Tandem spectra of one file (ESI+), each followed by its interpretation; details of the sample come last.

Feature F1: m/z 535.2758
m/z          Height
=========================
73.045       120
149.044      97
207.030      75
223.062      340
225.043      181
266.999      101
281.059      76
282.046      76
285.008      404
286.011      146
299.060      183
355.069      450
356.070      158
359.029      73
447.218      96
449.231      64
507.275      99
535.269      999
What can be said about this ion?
Reads as siloxane background ion. A better scan would help confirm this. Confidence 0.93. Eluted at 8.4 min.

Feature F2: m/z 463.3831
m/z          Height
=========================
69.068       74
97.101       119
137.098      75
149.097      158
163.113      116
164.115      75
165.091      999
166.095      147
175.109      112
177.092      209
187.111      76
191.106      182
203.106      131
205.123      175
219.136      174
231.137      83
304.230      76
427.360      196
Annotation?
The ion is C29H51O4+. A better scan would help confirm this. Eluted at 8.3 min.

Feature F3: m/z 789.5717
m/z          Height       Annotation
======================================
310.931      34
325.157      48           C24H21O+
357.278      96           C24H37O2+
358.280      157
359.282      50
415.276      49
449.288      35           C26H41O6+
557.324      36
628.923      35
785.525      32
789.563      999          C48H78NaO7+ (precursor)
Best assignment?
Tentatively CC(CCC(=O)OC1CCC2(C)C(CCC3C2CC(O)C2(C)C(C(C)CCC(=O)O)CCC32)C1)C1CCC2C3CCC4CC(O)CCC4(C)C3CC(O)C12C or a related isomer (C48H78O7, [M+Na]+). Another ion of the same compound would help confirm this. Confidence 0.51. Eluted at 8.3 min.

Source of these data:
Organism or sample type: Homo sapiens
Acquired on: maXis
Study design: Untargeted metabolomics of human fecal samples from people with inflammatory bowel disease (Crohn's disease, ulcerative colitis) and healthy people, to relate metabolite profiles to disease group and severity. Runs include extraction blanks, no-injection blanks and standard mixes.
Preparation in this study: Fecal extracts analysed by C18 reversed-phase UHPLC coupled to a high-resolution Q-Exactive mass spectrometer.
Material: feces
Clinical group: ulcerative colitis
Title: IBD Severity Part 2 Human Samples
